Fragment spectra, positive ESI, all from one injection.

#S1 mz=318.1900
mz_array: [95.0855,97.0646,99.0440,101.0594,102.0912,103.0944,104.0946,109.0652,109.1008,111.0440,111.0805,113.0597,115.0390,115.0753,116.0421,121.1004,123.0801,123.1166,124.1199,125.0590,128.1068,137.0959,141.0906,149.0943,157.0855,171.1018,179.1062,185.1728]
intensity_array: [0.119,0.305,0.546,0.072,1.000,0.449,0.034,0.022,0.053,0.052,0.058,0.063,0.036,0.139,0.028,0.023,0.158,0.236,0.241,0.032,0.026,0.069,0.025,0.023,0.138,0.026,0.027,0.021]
ann: ["C7H11+","C6H9O+","C5H7O2+","C5H9O2+",null,null,null,null,"C8H13+","C6H7O2+","C7H11O+","C6H9O2+",null,"C6H11O2+",null,null,"C8H11O+","C9H15+",null,null,null,"C9H13O+",null,null,"C8H13O3+",null,null,null]
Call: Ion formula probably C15H28NO6+. Confidence 0.50. Observed at 4.8 min.

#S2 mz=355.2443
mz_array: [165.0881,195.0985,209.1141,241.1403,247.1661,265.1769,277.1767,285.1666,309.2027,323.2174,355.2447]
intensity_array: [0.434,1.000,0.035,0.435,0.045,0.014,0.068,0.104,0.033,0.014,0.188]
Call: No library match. Ranked ion formulas (unconfirmed): C18H36NaO5+ 0.17. Observed at 4.7 min.

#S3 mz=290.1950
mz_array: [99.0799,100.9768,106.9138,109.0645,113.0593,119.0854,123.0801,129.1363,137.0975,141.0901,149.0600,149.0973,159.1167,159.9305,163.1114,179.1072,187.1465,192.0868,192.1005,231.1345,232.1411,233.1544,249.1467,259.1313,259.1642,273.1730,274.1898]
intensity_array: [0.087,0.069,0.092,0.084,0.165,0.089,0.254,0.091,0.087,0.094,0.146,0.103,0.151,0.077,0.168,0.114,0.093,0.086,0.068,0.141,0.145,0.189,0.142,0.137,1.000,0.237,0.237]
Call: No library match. No formula scored well. Low-mass fragments fit 159.1167 C12H15+, 119.0854 C9H11+, 113.0593 C6H9O2+. Observed at 5.1 min.

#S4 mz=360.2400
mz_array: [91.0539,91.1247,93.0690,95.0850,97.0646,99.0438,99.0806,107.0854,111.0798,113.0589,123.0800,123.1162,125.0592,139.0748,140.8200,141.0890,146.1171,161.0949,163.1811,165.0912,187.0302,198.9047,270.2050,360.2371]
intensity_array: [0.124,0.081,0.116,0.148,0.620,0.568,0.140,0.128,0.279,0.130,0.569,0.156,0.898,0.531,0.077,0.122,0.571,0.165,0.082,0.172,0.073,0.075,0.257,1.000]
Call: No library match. No formula scored well. Low-mass fragments fit 146.1171 C7H16NO2+, 125.0592 C7H9O2+, 123.1162 C9H15+, 107.0854 C8H11+, 99.0806 C6H11O+, 99.0438 C5H7O2+, 97.0646 C6H9O+, 95.0850 C7H11+, 93.0690 C7H9+, 91.0539 C7H7+. Observed at 5.2 min.

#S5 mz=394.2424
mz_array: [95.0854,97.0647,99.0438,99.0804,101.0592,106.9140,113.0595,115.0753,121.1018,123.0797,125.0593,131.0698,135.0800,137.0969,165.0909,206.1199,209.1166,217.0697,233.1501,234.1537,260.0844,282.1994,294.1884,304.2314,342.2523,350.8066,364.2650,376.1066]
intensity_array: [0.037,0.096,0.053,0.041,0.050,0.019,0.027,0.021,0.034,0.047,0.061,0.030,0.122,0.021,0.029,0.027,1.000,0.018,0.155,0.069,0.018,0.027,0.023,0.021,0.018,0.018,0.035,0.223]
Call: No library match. Ranked ion formulas (unconfirmed): C18H36NO8+ 0.25. Low-mass fragments fit 135.0800 C9H11O+, 125.0593 C7H9O2+, 99.0438 C5H7O2+, 97.0647 C6H9O+. Observed at 4.8 min.

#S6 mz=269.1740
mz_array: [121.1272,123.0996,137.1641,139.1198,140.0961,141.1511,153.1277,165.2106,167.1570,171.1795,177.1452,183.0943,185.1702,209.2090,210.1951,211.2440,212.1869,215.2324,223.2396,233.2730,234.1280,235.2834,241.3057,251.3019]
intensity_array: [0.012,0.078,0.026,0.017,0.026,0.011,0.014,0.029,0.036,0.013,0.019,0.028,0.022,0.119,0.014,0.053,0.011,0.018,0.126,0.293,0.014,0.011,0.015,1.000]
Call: The ion is C15H25O4+. A better scan would help confirm this. Much of the strong signal is not assigned to this ion. Observed at 5.0 min.

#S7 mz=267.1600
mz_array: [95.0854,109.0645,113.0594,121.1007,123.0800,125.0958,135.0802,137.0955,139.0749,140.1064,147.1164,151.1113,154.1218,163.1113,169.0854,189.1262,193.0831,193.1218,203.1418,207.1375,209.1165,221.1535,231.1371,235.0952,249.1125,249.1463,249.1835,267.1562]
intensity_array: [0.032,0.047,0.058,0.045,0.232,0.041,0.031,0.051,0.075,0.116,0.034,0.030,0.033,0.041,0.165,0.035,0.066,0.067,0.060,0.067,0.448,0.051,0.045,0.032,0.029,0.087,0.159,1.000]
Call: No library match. No formula scored well. Low-mass fragments fit 163.1113 C11H15O+, 151.1113 C10H15O+, 147.1164 C11H15+, 135.0802 C9H11O+, 125.0958 C8H13O+, 123.0800 C8H11O+, 121.1007 C9H13+, 113.0594 C6H9O2+, 109.0645 C7H9O+, 95.0854 C7H11+. Observed at 5.1 min.

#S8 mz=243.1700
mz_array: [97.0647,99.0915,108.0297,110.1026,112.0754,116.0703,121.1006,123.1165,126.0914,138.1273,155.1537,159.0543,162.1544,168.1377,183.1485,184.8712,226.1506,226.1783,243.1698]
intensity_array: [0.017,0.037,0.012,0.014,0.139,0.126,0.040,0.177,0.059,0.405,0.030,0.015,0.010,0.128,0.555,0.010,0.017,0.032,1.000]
ann: [null,"C5H11N2+",null,null,"C6H10NO+","C5H10NO2+","C9H13+","C9H15+","C7H12NO+","C9H16N+","C9H19N2+",null,null,"C10H18NO+","C10H19N2O+",null,null,null,"C12H23N2O3+ precursor"]
Call: Ion C12H23N2O3+, likely [M+H]+ of C12H22N2O3; structure open. Confidence 0.87. Observed at 5.1 min.

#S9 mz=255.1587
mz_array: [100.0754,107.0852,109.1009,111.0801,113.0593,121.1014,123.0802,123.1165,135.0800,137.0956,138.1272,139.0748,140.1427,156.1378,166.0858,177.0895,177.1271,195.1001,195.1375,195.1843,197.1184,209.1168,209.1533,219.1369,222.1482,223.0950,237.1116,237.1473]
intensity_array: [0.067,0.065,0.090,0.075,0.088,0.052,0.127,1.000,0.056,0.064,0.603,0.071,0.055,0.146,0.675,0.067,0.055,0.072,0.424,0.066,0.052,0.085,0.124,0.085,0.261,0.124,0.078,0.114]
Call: Ion formula probably C14H23O4+. Observed at 5.1 min.

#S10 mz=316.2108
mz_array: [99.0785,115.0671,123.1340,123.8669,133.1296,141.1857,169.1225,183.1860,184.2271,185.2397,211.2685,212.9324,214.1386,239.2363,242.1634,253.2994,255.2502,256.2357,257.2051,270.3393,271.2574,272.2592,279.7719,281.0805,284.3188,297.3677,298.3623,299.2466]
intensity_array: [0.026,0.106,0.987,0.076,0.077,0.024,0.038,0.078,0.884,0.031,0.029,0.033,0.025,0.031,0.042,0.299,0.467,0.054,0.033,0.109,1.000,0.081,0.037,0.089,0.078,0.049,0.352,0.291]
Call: The ion is C16H30NO5+. A better scan would help confirm this. Much of the strong signal is not assigned to this ion. Observed at 4.8 min.

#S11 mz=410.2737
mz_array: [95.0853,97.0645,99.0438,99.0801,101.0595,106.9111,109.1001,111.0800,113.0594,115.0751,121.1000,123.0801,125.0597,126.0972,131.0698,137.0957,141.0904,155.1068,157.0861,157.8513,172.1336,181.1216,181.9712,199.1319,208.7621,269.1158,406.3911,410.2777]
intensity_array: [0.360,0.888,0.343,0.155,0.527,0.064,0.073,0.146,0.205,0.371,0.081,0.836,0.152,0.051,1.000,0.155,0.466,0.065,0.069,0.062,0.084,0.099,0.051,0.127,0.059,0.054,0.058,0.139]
ann: ["C7H11+","C6H9O+","C5H7O2+","C6H11O+","C5H9O2+",null,"C8H13+","C7H11O+","C6H9O2+","C6H11O2+","C9H13+","C8H11O+","C7H9O2+",null,"C6H11O3+","C9H13O+","C8H13O2+","C9H15O2+","C8H13O3+",null,"C9H18NO2+","C11H17O2+",null,"C11H19O3+",null,null,null,"C19H40NO8+ precursor"]
Call: Ion C19H40NO8+, likely [M+NH4]+ of C19H36O8; structure open. Confidence 0.89. Observed at 5.2 min.

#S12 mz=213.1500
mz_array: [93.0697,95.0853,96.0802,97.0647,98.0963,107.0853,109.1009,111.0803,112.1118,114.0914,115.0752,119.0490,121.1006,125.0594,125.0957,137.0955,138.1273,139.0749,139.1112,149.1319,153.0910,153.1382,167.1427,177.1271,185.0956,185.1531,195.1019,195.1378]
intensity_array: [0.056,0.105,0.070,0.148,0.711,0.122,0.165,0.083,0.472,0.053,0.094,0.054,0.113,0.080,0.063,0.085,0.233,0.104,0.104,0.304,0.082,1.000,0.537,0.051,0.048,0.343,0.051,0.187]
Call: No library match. No formula scored well. Low-mass fragments fit 167.1427 C11H19O+, 153.0910 C9H13O2+, 149.1319 C11H17+, 139.1112 C9H15O+, 138.1273 C9H16N+, 125.0957 C8H13O+, 125.0594 C7H9O2+, 115.0752 C6H11O2+, 111.0803 C7H11O+, 109.1009 C8H13+, 107.0853 C8H11+, 97.0647 C6H9O+, 95.0853 C7H11+, 93.0697 C7H9+. Observed at 5.3 min.

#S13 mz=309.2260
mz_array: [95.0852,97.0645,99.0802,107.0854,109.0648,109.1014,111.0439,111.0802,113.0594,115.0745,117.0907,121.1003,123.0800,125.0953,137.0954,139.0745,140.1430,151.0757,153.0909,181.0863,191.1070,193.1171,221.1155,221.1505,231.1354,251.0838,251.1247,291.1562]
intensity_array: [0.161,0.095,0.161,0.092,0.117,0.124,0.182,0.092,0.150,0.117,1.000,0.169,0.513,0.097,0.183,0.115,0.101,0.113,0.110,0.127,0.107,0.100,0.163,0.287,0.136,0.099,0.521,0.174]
ann: ["C7H11+","C6H9O+","C6H11O+","C8H11+","C7H9O+","C8H13+","C6H7O2+","C7H11O+","C6H9O2+","C6H11O2+","C6H13O2+","C9H13+","C8H11O+","C8H13O+","C9H13O+","C8H11O2+",null,"C9H11O2+","C9H13O2+",null,null,null,null,null,null,null,null,null]
Call: Ion formula probably C15H33O6+. Confidence 0.59. Observed at 5.1 min.
Chance of each structure for C15H32O6 [M+H]+: 0.23 PPG (5), CC(O)COC(C)COC(C)COC(C)COC(C)CO | 0.08 1,2,3-Tris((1-ethoxy)ethoxy)propane, CCOC(C)OCC(COC(C)OCC)OC(C)OCC | 0.69 other

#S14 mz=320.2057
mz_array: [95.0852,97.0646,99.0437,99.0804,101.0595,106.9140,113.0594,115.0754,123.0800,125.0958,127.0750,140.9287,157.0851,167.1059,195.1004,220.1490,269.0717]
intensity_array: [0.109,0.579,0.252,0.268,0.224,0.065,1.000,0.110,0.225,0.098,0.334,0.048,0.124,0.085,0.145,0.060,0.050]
ann: ["C7H11+","C6H9O+","C5H7O2+","C6H11O+","C5H9O2+",null,"C6H9O2+","C6H11O2+","C8H11O+","C8H13O+","C7H11O2+",null,"C8H13O3+","C10H15O2+",null,null,null]
Call: Ion C15H30NO6+, likely [M+NH4]+ of C15H26O6; structure open. Confidence 0.74. Observed at 5.4 min.

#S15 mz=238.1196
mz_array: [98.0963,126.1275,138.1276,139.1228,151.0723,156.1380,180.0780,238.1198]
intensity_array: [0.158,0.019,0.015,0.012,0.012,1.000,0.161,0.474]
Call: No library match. Ranked ion formulas (unconfirmed): C9H21NO4P+ 0.25. Low-mass fragments fit 156.1380 C9H18NO+, 98.0963 C6H12N+. Observed at 5.4 min.

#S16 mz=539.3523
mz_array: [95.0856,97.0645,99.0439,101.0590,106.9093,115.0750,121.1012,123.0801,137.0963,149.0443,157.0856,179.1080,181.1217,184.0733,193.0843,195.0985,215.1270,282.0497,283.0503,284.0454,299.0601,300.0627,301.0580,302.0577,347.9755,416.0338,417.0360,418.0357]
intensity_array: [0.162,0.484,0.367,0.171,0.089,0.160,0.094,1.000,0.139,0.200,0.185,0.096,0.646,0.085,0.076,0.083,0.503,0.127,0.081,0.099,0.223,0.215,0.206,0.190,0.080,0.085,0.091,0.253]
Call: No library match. No formula scored well. Low-mass fragments fit 157.0856 C8H13O3+, 137.0963 C9H13O+, 123.0801 C8H11O+, 121.1012 C9H13+, 115.0750 C6H11O2+, 99.0439 C5H7O2+, 97.0645 C6H9O+, 95.0856 C7H11+. Observed at 4.8 min.

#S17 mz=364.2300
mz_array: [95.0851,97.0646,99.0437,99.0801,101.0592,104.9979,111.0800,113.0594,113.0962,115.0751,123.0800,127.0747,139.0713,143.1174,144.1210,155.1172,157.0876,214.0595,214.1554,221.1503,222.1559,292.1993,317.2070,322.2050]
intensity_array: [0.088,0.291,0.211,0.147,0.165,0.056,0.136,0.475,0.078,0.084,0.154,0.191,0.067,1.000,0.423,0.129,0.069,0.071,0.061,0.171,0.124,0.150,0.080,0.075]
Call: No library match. No formula scored well. Low-mass fragments fit 123.0800 C8H11O+, 115.0751 C6H11O2+, 113.0962 C7H13O+, 113.0594 C6H9O2+, 99.0801 C6H11O+, 99.0437 C5H7O2+, 97.0646 C6H9O+, 95.0851 C7H11+. Observed at 5.6 min.

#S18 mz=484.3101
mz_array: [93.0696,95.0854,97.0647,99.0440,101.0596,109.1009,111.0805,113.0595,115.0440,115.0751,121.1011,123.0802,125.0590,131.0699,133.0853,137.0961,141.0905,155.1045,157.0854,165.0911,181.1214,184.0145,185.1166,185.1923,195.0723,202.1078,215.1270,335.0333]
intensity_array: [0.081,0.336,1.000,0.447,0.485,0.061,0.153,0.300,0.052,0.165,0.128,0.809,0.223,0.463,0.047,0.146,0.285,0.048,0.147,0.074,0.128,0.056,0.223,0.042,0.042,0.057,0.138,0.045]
ann: ["C7H9+","C7H11+","C6H9O+","C5H7O2+","C5H9O2+","C8H13+","C7H11O+","C6H9O2+",null,"C6H11O2+","C9H13+","C8H11O+","C7H9O2+","C6H11O3+","C6H13O3+","C9H13O+","C8H13O2+",null,"C8H13O3+","C10H13O2+","C11H17O2+",null,"C10H17O3+",null,null,"C9H16NO4+","C11H19O4+",null]
Call: Ion C22H46NO10+, likely [M+NH4]+ of C22H42O10; structure open. Confidence 0.73. Observed at 4.9 min.

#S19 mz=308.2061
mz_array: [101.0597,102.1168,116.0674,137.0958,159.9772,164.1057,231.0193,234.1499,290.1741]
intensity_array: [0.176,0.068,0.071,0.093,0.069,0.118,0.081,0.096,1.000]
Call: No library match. No formula scored well. Low-mass fragments fit 101.0597 C5H9O2+. Observed at 5.6 min.

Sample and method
Species: Homo sapiens
Mass spectrometer: LTQ Orbitrap Velos
Study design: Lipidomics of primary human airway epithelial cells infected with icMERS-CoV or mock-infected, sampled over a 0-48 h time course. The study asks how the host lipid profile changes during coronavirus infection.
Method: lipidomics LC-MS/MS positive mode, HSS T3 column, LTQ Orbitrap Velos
Time: 36 h
Treatment: icMERS-CoV infection
Material: primary human airway epithelial cells
Data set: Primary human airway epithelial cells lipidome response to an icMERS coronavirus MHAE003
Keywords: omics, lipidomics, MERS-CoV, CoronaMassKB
